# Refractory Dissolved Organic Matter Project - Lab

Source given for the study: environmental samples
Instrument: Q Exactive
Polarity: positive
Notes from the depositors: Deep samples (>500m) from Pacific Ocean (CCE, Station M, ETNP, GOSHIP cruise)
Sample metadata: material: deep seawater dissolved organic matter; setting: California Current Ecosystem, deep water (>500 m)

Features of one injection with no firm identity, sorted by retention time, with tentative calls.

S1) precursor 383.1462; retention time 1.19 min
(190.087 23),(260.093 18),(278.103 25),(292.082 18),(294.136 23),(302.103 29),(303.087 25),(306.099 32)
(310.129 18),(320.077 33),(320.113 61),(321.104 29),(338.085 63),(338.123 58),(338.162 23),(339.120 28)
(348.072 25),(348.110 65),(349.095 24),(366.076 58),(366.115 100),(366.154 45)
Tentative composition C20H24NaO6+. This scan alone may not settle the call. Much of the strong signal is not assigned to this ion.

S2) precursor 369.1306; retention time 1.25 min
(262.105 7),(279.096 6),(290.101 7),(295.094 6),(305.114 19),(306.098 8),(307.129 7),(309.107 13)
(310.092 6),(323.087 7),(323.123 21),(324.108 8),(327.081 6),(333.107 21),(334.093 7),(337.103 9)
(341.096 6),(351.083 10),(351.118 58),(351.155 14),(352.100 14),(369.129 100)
Neutral losses: CH4O to 337.103, CH3NO to 324.108, C2H6O to 323.087, CH2O2 + H2O to 305.114. Formula: undetermined. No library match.

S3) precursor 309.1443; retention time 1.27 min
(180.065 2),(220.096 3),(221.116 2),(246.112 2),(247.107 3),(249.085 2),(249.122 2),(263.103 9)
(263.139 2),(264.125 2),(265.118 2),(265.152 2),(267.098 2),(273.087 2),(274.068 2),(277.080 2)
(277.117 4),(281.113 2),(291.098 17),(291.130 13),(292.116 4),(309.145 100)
Ion formula C15H21N2O5+; adduct and structure open.

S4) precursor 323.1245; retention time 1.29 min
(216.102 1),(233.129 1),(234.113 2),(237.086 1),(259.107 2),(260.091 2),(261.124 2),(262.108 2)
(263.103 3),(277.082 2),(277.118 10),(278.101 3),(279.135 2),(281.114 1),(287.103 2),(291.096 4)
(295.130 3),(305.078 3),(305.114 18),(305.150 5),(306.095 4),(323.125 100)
Neutral losses: H2O to 305.114, CO to 295.130, CH2O2 to 277.118, C2H4O2 to 263.103. Candidate ion formulas, none certain: C18H20NaO4+ (54% of fragment height). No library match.

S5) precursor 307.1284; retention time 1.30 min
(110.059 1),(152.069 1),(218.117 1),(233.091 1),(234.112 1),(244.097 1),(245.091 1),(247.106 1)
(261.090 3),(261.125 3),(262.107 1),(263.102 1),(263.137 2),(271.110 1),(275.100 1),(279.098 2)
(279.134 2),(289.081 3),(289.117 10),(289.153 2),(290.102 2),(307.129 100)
Ion formula C15H19N2O5+; adduct and structure open.

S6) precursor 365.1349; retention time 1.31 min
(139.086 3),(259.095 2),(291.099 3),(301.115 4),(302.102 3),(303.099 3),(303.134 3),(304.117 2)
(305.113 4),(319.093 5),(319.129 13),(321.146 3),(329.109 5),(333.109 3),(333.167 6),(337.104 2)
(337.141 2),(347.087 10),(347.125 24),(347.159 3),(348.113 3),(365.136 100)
Tentative composition C20H22NaO5+. Another ion of the same compound would help confirm this. Confidence 0.52.
Annotated peaks: 365.136 precursor; 347.125 C20H20NaO4+ (H2O lost); 337.104 C18H18NaO5+ (C2H4 lost); 333.109 C19H18NaO4+ (CH4O lost); 319.129 C19H20NaO3+ (CH2O2 lost); 319.093 C18H16NaO4+ (C2H6O lost); 305.113 C18H18NaO3+ (C2H4O2 lost); 303.134 C19H20NaO2+ (CH2O3 lost); 303.099 C18H16NaO3+ (C2H6O2 lost); 291.099 C17H16NaO3+ (C3H6O2 lost); 259.095 C15H15O4+

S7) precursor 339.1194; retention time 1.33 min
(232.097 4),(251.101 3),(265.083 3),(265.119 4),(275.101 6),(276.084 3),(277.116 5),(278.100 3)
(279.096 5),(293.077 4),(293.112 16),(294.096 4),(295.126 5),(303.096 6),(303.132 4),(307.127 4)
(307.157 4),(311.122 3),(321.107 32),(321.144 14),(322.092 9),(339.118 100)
Likely formula C15H18N2O7 ([M+H]+, ion C15H19N2O7+). Confidence 0.84.
Annotated peaks: 339.118 precursor; 322.092 C15H16NO7+ (NH3 lost); 321.107 C15H17N2O6+ (H2O lost); 311.122 C14H19N2O6+ (CO lost); 303.096 C15H15N2O5+ (2 H2O lost); 294.096 C14H16NO6+ (CH3NO lost); 293.112 C14H17N2O5+ (CH2O2 lost); 293.077 C13H13N2O6+ (C2H6O lost); 279.096 C13H15N2O5+ (C2H4O2 lost); 277.116 C14H17N2O4+ (CH2O3 lost); 275.101 C14H15N2O4+ (CH2O2 + H2O lost); 251.101 C12H15N2O4+ (C3H4O3 lost); 232.097 C13H14NO3+

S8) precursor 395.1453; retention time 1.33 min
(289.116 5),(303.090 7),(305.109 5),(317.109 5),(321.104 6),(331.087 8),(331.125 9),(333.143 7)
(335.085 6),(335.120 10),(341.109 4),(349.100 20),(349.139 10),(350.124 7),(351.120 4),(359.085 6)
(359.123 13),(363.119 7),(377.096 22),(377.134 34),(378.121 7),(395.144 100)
Reads as metal adduct ion. Confidence 0.67.
